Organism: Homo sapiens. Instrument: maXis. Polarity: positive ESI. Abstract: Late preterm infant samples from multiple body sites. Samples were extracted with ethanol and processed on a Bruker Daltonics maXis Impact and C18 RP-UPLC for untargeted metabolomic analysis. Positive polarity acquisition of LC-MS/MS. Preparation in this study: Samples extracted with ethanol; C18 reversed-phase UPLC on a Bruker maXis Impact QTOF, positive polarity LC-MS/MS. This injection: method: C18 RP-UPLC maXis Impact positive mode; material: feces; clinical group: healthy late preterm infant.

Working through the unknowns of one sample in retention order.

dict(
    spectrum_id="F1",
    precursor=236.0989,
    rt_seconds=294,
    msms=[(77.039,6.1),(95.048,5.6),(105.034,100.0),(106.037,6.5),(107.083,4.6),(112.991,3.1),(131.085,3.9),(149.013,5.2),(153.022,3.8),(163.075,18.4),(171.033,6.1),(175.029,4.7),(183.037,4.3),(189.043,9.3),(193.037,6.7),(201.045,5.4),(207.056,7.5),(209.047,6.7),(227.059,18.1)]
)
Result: Unknown.

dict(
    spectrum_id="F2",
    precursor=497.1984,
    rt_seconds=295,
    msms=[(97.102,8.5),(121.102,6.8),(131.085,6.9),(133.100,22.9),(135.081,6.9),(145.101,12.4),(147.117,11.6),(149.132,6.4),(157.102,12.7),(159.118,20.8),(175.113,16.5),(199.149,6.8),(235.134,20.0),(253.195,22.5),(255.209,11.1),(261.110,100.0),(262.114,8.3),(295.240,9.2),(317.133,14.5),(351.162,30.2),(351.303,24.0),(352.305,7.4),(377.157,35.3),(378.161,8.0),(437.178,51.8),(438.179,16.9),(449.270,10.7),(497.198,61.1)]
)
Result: Likely metal adduct ion. (p = 0.51)

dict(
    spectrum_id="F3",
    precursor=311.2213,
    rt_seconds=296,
    msms=[(67.054,4.7,"C5H7+"),(79.054,5.6,"C6H7+"),(93.071,5.4),(95.048,8.7,"C6H7O+"),(95.085,9.3,"C7H11+"),(105.032,61.6,"C7H5O+"),(107.085,13.3,"C8H11+"),(109.065,6.6,"C7H9O+"),(109.100,6.5,"C8H13+"),(117.070,4.8,"C9H9+"),(119.085,6.4,"C9H11+"),(123.080,5.0,"C8H11O+"),(125.060,7.8,"C7H9O2+"),(131.086,6.5,"C10H11+"),(135.117,5.4,"C10H15+"),(137.096,5.5,"C9H13O+"),(139.111,7.0,"C9H15O+"),(147.116,7.0,"C11H15+"),(149.060,100.0,"C9H9O2+"),(149.093,5.3),(151.113,8.6,"C10H15O+"),(155.106,7.9,"C9H15O2+"),(163.110,9.8),(165.089,7.2),(181.122,5.8,"C11H17O2+"),(209.114,6.1),(275.198,7.6),(293.214,13.2,"C18H29O3+")]
)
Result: Ion C18H31O4+, likely [M+H]+ of C18H30O4; structure open. (p = 0.72)

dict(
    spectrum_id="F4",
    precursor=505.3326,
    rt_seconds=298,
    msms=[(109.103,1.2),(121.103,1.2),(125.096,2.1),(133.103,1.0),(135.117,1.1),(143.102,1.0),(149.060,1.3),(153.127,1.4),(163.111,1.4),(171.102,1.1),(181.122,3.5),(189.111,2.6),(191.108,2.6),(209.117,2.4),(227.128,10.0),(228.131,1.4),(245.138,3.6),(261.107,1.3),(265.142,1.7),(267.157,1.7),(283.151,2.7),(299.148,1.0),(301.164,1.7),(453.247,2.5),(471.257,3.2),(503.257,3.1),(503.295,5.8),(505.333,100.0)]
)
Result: By mass alone: 135.117 C10H15+.

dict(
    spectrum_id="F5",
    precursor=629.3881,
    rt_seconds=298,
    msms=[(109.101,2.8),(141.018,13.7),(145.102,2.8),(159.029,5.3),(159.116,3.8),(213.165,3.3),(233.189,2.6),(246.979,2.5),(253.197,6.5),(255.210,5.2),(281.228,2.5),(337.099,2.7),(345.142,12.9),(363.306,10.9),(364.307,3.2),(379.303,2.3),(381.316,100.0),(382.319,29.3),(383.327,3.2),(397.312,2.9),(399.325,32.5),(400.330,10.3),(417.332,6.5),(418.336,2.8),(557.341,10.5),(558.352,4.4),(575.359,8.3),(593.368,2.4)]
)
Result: Ion C33H57O11+, likely [M+H]+ of C33H56O11; structure open. Some main peaks are unassigned, so the spectrum may be mixed.

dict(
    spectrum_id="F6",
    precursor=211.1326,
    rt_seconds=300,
    msms=[(77.038,6.8,"C6H5+"),(79.054,2.7),(81.034,4.2,"C5H5O+"),(83.049,3.7),(91.055,2.7),(95.049,13.9,"C6H7O+"),(105.033,100.0,"C7H5O+"),(105.071,3.0),(106.036,5.5),(119.086,2.0),(123.043,2.1),(131.086,2.2),(149.059,42.3,"C9H9O2+"),(150.064,3.0)]
)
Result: Ion C12H19O3+, likely [M+H]+ of C12H18O3; structure open. (p = 0.85)

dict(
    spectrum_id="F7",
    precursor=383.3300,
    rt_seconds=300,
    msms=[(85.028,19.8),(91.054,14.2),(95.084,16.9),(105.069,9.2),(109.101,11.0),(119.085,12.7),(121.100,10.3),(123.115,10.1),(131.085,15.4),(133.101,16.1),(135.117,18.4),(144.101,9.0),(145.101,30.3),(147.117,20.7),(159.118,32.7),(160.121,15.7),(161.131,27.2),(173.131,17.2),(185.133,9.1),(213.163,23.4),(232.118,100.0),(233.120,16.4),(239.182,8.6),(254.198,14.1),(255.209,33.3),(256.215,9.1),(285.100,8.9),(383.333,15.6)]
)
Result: Best ion formula, uncertain: C27H43O+. This scan alone may not settle the call.

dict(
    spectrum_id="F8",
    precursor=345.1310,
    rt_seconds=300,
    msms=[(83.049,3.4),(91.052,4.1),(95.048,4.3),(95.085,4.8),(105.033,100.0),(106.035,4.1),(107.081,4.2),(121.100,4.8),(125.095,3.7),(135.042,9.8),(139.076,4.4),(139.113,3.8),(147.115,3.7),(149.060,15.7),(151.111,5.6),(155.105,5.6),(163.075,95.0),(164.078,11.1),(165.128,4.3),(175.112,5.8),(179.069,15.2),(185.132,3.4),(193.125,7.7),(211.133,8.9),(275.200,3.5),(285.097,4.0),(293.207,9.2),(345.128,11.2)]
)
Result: Unassigned.
